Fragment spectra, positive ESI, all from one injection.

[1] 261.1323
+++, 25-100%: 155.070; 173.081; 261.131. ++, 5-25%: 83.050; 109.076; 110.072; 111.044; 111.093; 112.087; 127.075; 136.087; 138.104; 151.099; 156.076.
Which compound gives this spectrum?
Best ion formula, uncertain: C12H21O6+. Confidence 0.56. Elutes at 10.4 min.
Candidates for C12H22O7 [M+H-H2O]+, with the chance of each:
  0.20 O=C(CCCCC(=O)OCCOCCO)OCCO
  0.10 6-[2-[2-(2-hydroxyethoxy)ethoxy]ethoxy]-6-oxohexanoic acid, O=C(O)CCCCC(=O)OCCOCCOCCO
  0.70 other
Fragment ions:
  m/z 83.050 C5H7O+ loss of C7H14O5
  m/z 111.044 C6H7O2+ loss of C6H14O4
  m/z 127.075 C7H11O2+ loss of C5H10O4

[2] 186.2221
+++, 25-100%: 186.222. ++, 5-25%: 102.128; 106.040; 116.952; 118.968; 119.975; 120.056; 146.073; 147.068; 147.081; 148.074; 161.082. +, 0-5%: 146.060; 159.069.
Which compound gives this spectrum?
Best ion formula, uncertain: C12H28N+. Elutes at 10.6 min.

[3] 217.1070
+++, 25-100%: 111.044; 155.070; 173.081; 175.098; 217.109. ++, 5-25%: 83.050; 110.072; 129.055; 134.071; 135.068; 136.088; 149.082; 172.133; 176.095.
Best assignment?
Low-mass fragments fit 134.071 C7H8N3+, 110.072 C5H8N3+, 83.050 C5H7O+. Often a marker: 110.072 (histidine immonium); isomers are possible. Elutes at 10.6 min.

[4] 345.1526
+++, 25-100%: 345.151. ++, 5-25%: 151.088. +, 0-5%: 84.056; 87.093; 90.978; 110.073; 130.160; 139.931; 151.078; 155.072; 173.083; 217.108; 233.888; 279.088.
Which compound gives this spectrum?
Low-mass fragments fit 130.160 C8H20N+, 87.093 C4H11N2+. Elutes at 10.5 min.

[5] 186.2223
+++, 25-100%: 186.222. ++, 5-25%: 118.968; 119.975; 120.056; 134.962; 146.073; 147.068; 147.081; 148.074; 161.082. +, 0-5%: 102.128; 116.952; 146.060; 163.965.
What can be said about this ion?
Best ion formula, uncertain: C12H28N+. Elutes at 10.5 min.

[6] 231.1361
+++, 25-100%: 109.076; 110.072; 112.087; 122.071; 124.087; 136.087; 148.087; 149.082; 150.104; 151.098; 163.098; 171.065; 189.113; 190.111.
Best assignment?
Low-mass fragments fit 124.087 C6H10N3+, 122.071 C6H8N3+, 112.087 C5H10N3+, 110.072 C5H8N3+, 109.076 C6H9N2+. Often a marker: 110.072 (histidine immonium); isomers are possible. Elutes at 10.5 min.

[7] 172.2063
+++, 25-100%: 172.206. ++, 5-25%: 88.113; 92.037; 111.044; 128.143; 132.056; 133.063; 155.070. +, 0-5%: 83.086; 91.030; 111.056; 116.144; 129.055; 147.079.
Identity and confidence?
Best ion formula, uncertain: C11H26N+. This spectrum alone may not be enough to confirm it. Elutes at 10.6 min.

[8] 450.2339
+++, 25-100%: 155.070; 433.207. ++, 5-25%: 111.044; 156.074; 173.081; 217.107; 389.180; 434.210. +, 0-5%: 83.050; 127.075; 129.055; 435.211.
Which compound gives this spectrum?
Best ion formula, uncertain: C20H36NO10+. This ion alone may not settle the call. Elutes at 10.6 min.

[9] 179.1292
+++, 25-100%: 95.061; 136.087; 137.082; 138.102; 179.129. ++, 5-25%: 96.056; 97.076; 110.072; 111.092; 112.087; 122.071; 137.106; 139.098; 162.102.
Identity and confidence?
Ion formula C9H15N4+; adduct and structure open. This scan alone may not settle the call. Confidence 0.96. Elutes at 10.5 min.
Fragment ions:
  m/z 95.061 C5H7N2+ loss of C4H8N2
  m/z 96.056 C4H6N3+ loss of C5H9N
  m/z 97.076 C5H9N2+ loss of C4H6N2
  m/z 110.072 C5H8N3+ loss of C4H7N
  m/z 111.092 C6H11N2+ loss of C3H4N2
  m/z 112.087 C5H10N3+ loss of C4H5N
  m/z 122.071 C6H8N3+ loss of C3H7N
  m/z 136.087 C7H10N3+ loss of C2H5N
  m/z 137.082 C6H9N4+ loss of C3H6
  m/z 139.098 C6H11N4+ loss of C3H4
  m/z 179.129 precursor

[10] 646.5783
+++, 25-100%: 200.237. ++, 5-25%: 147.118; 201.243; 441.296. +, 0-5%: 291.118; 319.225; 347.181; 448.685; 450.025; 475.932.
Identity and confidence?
Best ion formula, uncertain: C41H76NO4+. This scan alone may not settle the call. Elutes at 10.4 min.

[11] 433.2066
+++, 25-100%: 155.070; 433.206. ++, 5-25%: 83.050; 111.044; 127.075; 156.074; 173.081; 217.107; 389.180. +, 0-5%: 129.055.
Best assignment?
Ion formula C20H33O10+; adduct and structure open. This ion alone may not settle the call. Elutes at 10.5 min.

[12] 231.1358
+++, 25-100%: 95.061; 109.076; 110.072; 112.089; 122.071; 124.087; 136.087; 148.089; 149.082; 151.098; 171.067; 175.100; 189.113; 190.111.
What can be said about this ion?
Low-mass fragments fit 136.087 C7H10N3+, 124.087 C6H10N3+, 122.071 C6H8N3+, 110.072 C5H8N3+, 109.076 C6H9N2+, 95.061 C5H7N2+. Often a marker: 110.072 (histidine immonium); isomers are possible. Elutes at 10.4 min.

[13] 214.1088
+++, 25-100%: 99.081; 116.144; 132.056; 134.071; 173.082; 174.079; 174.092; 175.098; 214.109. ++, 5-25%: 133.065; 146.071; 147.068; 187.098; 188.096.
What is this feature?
Ion formula C11H12N5+; adduct and structure open. This scan alone may not settle the call. Elutes at 10.6 min.

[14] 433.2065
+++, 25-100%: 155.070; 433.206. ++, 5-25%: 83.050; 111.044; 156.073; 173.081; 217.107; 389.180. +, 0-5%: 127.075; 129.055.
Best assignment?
Ion formula C20H33O10+; adduct and structure open. This ion alone may not settle the call. Elutes at 10.4 min.

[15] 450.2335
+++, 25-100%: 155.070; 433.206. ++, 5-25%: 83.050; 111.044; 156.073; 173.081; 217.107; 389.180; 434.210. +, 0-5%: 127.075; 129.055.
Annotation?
Best ion formula, uncertain: C20H36NO10+. This ion alone may not settle the call. Elutes at 10.5 min.

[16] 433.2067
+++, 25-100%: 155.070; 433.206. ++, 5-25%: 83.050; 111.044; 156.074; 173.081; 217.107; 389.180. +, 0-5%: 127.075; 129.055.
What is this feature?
Ion formula C20H33O10+; adduct and structure open. This ion alone may not settle the call. Elutes at 10.5 min.

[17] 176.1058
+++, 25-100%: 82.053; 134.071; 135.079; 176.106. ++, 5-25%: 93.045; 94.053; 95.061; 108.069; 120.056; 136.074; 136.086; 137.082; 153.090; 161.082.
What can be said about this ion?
Low-mass fragments fit 134.071 C7H8N3+, 120.056 C6H6N3+. Elutes at 10.6 min.

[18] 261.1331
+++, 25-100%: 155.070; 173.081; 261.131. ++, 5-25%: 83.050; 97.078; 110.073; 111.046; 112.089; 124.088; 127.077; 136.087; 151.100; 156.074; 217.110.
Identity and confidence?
Low-mass fragments fit 136.087 C7H10N3+, 111.046 C6H7O2+, 83.050 C5H7O+. Elutes at 10.6 min.

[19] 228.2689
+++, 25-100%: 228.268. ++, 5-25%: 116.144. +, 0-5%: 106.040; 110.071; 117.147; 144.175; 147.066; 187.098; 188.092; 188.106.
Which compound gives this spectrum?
Low-mass fragments fit 116.144 C7H18N+. Ranked ion formulas (unconfirmed): C15H34N+ (31% of fragment height). Elutes at 10.5 min.

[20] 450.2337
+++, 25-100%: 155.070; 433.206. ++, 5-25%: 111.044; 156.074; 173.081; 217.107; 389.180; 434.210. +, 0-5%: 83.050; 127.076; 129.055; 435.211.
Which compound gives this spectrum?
Best ion formula, uncertain: C20H36NO10+. This ion alone may not settle the call. Elutes at 10.4 min.

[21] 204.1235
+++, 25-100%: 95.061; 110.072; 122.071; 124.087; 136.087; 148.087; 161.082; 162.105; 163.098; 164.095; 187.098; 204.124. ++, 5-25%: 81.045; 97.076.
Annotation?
Best ion formula, uncertain: C9H18NO4+. This spectrum alone may not be enough to confirm it. Elutes at 10.4 min.

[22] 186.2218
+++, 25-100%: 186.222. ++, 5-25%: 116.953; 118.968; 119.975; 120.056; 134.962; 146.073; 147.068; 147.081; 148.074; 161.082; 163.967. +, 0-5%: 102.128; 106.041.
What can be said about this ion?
Best ion formula, uncertain: C12H28N+. Elutes at 10.4 min.

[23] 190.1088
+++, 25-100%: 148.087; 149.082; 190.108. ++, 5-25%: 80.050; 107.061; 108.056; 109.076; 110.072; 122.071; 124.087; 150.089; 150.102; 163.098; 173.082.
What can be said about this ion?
Ion formula C9H12N5+; adduct and structure open. This scan alone may not settle the call. Confidence 0.97. Elutes at 10.4 min.
Fragment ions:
  m/z 80.050 C5H6N+ loss of C4H6N4
  m/z 107.061 C6H7N2+ loss of C3H5N3
  m/z 108.056 C5H6N3+ loss of C4H6N2
  m/z 109.076 C6H9N2+ loss of C3H3N3
  m/z 110.072 C5H8N3+ loss of C4H4N2
  m/z 122.071 C6H8N3+ loss of C3H4N2
  m/z 124.087 C6H10N3+ loss of C3H2N2
  m/z 149.082 C7H9N4+ loss of C2H3N
  m/z 150.102 C8H12N3+ loss of CN2
  m/z 190.108 precursor

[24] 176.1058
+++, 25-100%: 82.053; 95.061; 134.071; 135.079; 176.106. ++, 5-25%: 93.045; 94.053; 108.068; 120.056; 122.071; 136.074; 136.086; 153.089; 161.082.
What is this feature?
Low-mass fragments fit 134.071 C7H8N3+, 122.071 C6H8N3+, 120.056 C6H6N3+. Elutes at 10.4 min.

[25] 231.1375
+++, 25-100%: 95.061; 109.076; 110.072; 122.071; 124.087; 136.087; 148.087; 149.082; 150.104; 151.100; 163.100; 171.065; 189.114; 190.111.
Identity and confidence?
Low-mass fragments fit 124.087 C6H10N3+, 110.072 C5H8N3+, 109.076 C6H9N2+, 95.061 C5H7N2+. Often a marker: 110.072 (histidine immonium); isomers are possible. Elutes at 10.6 min.

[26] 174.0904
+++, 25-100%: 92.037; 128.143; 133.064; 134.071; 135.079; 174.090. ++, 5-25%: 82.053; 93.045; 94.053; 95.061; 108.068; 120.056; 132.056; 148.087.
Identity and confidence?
Low-mass fragments fit 134.071 C7H8N3+, 132.056 C7H6N3+, 120.056 C6H6N3+. Elutes at 10.4 min.

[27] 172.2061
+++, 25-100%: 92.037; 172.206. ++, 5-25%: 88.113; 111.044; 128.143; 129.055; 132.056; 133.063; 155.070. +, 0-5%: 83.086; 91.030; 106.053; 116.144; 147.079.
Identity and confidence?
Best ion formula, uncertain: C11H26N+. This spectrum alone may not be enough to confirm it. Elutes at 10.4 min.

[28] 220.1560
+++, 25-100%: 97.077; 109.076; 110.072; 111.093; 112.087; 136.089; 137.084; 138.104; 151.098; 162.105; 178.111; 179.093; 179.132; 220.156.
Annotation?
Best ion formula, uncertain: C11H18N5+. This ion alone may not settle the call. Confidence 0.89. Elutes at 10.6 min.
Fragment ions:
  m/z 97.077 C5H9N2+ loss of C6H9N3
  m/z 109.076 C6H9N2+ loss of C5H9N3
  m/z 110.072 C5H8N3+ loss of C6H10N2
  m/z 112.087 C5H10N3+ loss of C6H8N2
  m/z 136.089 C7H10N3+ loss of C4H8N2
  m/z 138.104 C7H12N3+ loss of C4H6N2
  m/z 151.098 C7H11N4+ loss of C4H7N
  m/z 220.156 precursor

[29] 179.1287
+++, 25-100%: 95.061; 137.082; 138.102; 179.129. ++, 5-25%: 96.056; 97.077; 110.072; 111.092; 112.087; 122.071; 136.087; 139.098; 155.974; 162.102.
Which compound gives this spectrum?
Best ion formula, uncertain: C9H15N4+. This scan alone may not settle the call. Confidence 0.88. Elutes at 10.6 min.
Fragment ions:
  m/z 95.061 C5H7N2+ loss of C4H8N2
  m/z 96.056 C4H6N3+ loss of C5H9N
  m/z 97.077 C5H9N2+ loss of C4H6N2
  m/z 110.072 C5H8N3+ loss of C4H7N
  m/z 111.092 C6H11N2+ loss of C3H4N2
  m/z 112.087 C5H10N3+ loss of C4H5N
  m/z 122.071 C6H8N3+ loss of C3H7N
  m/z 136.087 C7H10N3+ loss of C2H5N
  m/z 137.082 C6H9N4+ loss of C3H6
  m/z 138.102 C7H12N3+ loss of C2H3N
  m/z 139.098 C6H11N4+ loss of C3H4
  m/z 179.129 precursor

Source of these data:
Sample origin: Homo sapiens
Instrument: Q Exactive
Preparation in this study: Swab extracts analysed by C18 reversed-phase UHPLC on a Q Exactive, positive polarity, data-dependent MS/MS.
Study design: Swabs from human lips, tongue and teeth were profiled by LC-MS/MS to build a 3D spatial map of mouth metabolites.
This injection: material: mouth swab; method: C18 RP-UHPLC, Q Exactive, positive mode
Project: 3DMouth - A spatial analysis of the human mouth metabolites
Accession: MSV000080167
